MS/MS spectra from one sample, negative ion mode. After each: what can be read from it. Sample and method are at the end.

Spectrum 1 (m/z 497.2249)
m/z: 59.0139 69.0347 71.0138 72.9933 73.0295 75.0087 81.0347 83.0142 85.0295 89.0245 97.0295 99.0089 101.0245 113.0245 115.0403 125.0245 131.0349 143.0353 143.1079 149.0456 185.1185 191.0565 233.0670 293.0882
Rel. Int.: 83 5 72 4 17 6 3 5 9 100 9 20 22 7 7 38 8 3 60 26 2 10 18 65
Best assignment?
Tentative composition C21H37O13-. Estimated probability 0.63. Energy setting: 27.5.
Candidates for C19H34O11 [M+CH3COO]-, with the chance of each: CCCCCCCC(=O)OC1OC(COC2OCC(O)C(O)C2O)C(O)C(O)C1O (in silico) (0.11); other (0.89)
Peak formulas, by exact mass: 59.0139 C2H3O2-; 69.0347 C4H5O-; 71.0138 C3H3O2-; 72.9933 C2HO3-; 73.0295 C3H5O2-; 75.0087 C2H3O3-; 83.0142 C4H3O2-; 85.0295 C4H5O2-; 89.0245 C3H5O3-; 97.0295 C5H5O2-; 99.0089 C4H3O3-; 101.0245 C4H5O3-; 113.0245 C5H5O3-; 115.0403 C5H7O3-; 125.0245 C6H5O3-; 131.0349 C5H7O4-; 143.1079 C8H15O2-; 149.0456 C5H9O5-; 191.0565 C7H11O6-; 233.0670 C9H13O7-; 293.0882 C11H17O9-

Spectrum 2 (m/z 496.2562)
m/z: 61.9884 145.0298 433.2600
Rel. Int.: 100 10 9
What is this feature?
Tentative composition C25H38NO9-. Estimated probability 0.56. Energy setting: 27.5.
Peak formulas, by exact mass: 145.0298 C9H5O2-

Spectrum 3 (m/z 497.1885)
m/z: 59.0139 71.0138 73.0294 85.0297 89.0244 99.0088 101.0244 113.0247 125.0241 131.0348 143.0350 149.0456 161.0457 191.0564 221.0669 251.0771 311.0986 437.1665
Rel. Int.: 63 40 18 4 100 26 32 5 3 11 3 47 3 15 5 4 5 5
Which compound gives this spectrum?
Ranked ion formulas (unconfirmed): C20H33O14-, score 0.56. If C20H33O14-: fragment formulas: 437.1665 C18H29O12-, 311.0986 C11H19O10-, 221.0669 C8H13O7-, 191.0564 C7H11O6-, 149.0456 C5H9O5-, 131.0348 C5H7O4-, 113.0247 C5H5O3-, 101.0244 C4H5O3-, 99.0088 C4H3O3-, 89.0244 C3H5O3-, 85.0297 C4H5O2-, 73.0294 C3H5O2-, 71.0138 C3H3O2-, 59.0139 C2H3O2-. Energy setting: 27.5.

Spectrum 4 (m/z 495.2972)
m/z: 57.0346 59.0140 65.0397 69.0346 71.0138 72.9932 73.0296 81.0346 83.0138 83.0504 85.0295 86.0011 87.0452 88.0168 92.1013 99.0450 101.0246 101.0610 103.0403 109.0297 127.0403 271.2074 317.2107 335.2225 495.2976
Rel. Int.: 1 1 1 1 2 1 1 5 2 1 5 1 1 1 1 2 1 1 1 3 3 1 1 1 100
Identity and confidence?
Ranked ion formulas (unconfirmed): C27H43O8-, score 0.49. Fragments with one fitting formula: 127.0403 C6H7O3-, 109.0297 C6H5O2-, 103.0403 C4H7O3-, 101.0610 C5H9O2-, 101.0246 C4H5O3-, 99.0450 C5H7O2-, 87.0452 C4H7O2-, 85.0295 C4H5O2-, 83.0504 C5H7O-, 83.0138 C4H3O2-, 81.0346 C5H5O-, 73.0296 C3H5O2-, 72.9932 C2HO3-, 71.0138 C3H3O2-, 69.0346 C4H5O-, 65.0397 C5H5-, 59.0140 C2H3O2-, 57.0346 C3H5O-. Energy setting: 27.5.

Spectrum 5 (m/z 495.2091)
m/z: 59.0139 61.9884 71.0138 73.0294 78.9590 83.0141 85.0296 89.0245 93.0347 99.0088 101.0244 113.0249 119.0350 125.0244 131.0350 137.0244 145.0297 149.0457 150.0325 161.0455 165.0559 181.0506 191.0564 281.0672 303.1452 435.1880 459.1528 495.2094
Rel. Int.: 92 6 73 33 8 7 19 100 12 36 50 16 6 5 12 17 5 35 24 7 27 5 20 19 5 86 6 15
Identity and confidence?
Tentative composition C21H35O13-. Estimated probability 0.84. Energy setting: 27.5.
Peak formulas, by exact mass: 59.0139 C2H3O2-; 71.0138 C3H3O2-; 73.0294 C3H5O2-; 83.0141 C4H3O2-; 85.0296 C4H5O2-; 89.0245 C3H5O3-; 93.0347 C6H5O-; 99.0088 C4H3O3-; 101.0244 C4H5O3-; 113.0249 C5H5O3-; 119.0350 C4H7O4-; 125.0244 C6H5O3-; 131.0350 C5H7O4-; 137.0244 C7H5O3-; 145.0297 C9H5O2-; 149.0457 C5H9O5-; 150.0325 C8H6O3-•; 161.0455 C6H9O5-; 165.0559 C9H9O3-; 181.0506 C9H9O4-; 191.0564 C7H11O6-; 303.1452 C14H23O7-; 435.1880 C19H31O11-; 495.2094 C21H35O13- (precursor)

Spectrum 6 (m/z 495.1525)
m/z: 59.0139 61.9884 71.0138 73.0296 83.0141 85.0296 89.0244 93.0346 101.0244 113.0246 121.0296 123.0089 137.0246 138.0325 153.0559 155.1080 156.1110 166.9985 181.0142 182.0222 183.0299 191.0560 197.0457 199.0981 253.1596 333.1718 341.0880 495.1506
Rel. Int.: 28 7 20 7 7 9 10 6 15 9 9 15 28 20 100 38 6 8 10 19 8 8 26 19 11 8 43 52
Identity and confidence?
Fragments with one fitting formula: 155.1080 C9H15O2-, 153.0559 C8H9O3-, 113.0246 C5H5O3-, 101.0244 C4H5O3-, 93.0346 C6H5O-, 89.0244 C3H5O3-, 85.0296 C4H5O2-, 83.0141 C4H3O2-, 73.0296 C3H5O2-, 71.0138 C3H3O2-, 59.0139 C2H3O2-. Energy setting: 27.5.

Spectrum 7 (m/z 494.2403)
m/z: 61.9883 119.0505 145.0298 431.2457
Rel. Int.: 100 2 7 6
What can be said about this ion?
Ranked ion formulas (unconfirmed): C25H36NO9-, score 0.49. Energy setting: 27.5.

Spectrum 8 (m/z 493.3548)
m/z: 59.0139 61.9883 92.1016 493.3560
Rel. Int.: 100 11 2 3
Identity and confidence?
Ranked ion formulas (unconfirmed): C29H49O6-, score 0.09. Fragments with one fitting formula: 59.0139 C2H3O2-. Energy setting: 27.5.

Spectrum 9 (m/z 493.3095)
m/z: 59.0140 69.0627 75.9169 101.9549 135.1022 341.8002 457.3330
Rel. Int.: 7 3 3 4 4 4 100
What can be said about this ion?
Tentative composition C29H46ClO4-. Estimated probability 0.79. Energy setting: 27.5.
Peak formulas, by exact mass: 59.0140 C2H3O2-; 135.1022 C6H15O3-; 457.3330 C29H45O4-

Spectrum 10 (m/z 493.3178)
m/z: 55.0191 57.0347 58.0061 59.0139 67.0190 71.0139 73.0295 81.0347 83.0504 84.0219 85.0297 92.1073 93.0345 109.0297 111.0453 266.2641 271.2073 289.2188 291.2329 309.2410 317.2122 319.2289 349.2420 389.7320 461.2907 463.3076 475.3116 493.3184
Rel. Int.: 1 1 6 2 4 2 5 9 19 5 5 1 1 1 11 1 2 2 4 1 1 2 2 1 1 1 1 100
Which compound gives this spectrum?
Tentative composition C28H45O7-. Estimated probability 0.57. Energy setting: 27.5.
Peak formulas, by exact mass: 57.0347 C3H5O-; 59.0139 C2H3O2-; 67.0190 C4H3O-; 71.0139 C3H3O2-; 73.0295 C3H5O2-; 81.0347 C5H5O-; 83.0504 C5H7O-; 85.0297 C4H5O2-; 111.0453 C6H7O2-; 271.2073 C19H27O-; 291.2329 C19H31O2-; 319.2289 C20H31O3-; 461.2907 C27H41O6-; 493.3184 C28H45O7- (precursor)

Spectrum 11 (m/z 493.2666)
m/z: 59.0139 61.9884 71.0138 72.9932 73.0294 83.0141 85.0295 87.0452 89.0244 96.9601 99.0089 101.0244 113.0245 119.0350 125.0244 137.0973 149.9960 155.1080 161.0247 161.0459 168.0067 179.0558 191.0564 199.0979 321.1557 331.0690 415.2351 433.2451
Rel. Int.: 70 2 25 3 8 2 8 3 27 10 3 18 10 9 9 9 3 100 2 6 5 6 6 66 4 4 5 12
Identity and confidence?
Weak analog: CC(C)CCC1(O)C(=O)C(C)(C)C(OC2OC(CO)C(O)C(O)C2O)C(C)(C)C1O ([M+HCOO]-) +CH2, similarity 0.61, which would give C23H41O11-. Ranked ion formulas (unconfirmed): C23H41O11-, score 0.37; C24H37N4O7-, score 0.16. Mass differences fit C2H4O2 to 433.2451. Fragments with one fitting formula: 161.0459 C6H9O5-, 155.1080 C9H15O2-, 137.0973 C9H13O-, 125.0244 C6H5O3-, 119.0350 C4H7O4-, 113.0245 C5H5O3-, 101.0244 C4H5O3-, 89.0244 C3H5O3-, 85.0295 C4H5O2-, 73.0294 C3H5O2-, 71.0138 C3H3O2-, 59.0139 C2H3O2-. Energy setting: 27.5.

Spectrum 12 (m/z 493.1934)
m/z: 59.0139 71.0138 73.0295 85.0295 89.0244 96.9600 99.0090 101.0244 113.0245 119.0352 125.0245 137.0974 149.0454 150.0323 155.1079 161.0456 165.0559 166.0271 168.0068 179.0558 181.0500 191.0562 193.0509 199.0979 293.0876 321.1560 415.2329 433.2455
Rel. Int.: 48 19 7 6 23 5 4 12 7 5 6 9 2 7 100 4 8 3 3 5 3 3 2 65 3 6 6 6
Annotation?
Likely formula C21H34O13 ([M-H]-, ion C21H33O13-). Estimated probability 0.77. Energy setting: 27.5.
Peak formulas, by exact mass: 59.0139 C2H3O2-; 71.0138 C3H3O2-; 73.0295 C3H5O2-; 85.0295 C4H5O2-; 89.0244 C3H5O3-; 101.0244 C4H5O3-; 113.0245 C5H5O3-; 119.0352 C4H7O4-; 125.0245 C6H5O3-; 137.0974 C9H13O-; 155.1079 C9H15O2-; 161.0456 C6H9O5-; 165.0559 C9H9O3-; 179.0558 C6H11O6-; 199.0979 C10H15O4-; 321.1560 C14H25O8-

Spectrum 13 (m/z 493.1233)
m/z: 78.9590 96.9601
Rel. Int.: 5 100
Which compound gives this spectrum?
Ranked ion formulas (unconfirmed): C27H26O5PS-, score 0.16. Energy setting: 27.5.

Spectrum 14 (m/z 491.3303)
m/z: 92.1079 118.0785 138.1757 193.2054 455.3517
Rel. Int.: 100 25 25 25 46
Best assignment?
Tentative composition C30H48ClO3-. Some main peaks are unassigned, so the spectrum may be mixed. Energy setting: 27.5.

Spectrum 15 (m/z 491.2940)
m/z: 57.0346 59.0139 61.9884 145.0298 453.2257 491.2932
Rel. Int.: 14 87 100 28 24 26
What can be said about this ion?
Ranked ion formulas (unconfirmed): C27H43N2O4S-, score 0.28. Fragments with one fitting formula: 59.0139 C2H3O2-, 57.0346 C3H5O-. Energy setting: 27.5.

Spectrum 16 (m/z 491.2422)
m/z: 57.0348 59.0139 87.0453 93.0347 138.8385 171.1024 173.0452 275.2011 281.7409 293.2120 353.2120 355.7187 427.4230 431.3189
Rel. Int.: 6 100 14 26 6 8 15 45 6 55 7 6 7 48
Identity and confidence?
Fragments with one fitting formula: 171.1024 C9H15O3-, 93.0347 C6H5O-, 87.0453 C4H7O2-, 59.0139 C2H3O2-, 57.0348 C3H5O-. Energy setting: 27.5.

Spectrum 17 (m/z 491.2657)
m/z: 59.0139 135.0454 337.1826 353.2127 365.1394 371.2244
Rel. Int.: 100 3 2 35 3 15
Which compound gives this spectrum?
Fragments with one fitting formula: 59.0139 C2H3O2-. Energy setting: 27.5.

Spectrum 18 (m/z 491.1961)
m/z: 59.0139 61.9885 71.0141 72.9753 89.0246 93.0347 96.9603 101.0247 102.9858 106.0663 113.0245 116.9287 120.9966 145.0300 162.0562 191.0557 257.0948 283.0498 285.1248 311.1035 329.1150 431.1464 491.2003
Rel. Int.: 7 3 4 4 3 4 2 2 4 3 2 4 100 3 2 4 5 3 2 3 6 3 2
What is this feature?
Likely formula C22H36O10S ([M-H]-, ion C22H35O10S-). Estimated probability 0.78. Energy setting: 27.5.
Peak formulas, by exact mass: 59.0139 C2H3O2-; 120.9966 C3H5O3S-; 491.2003 C22H35O10S- (precursor)

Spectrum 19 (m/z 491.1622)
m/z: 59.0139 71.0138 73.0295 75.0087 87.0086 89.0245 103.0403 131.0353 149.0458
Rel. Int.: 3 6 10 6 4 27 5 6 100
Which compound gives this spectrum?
Ranked ion formulas (unconfirmed): C18H27N4O12-, score 0.09. Fragments with one fitting formula: 149.0458 C5H9O5-, 131.0353 C5H7O4-, 103.0403 C4H7O3-, 89.0245 C3H5O3-, 75.0087 C2H3O3-, 73.0295 C3H5O2-, 71.0138 C3H3O2-. Energy setting: 27.5.

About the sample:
Organism listed for the study: Crataegus pinnatifida
Acquired on: Q Exactive
Project: Reference metabolome of Crataegus pinnatifida, several tissues, redundant spectra removed
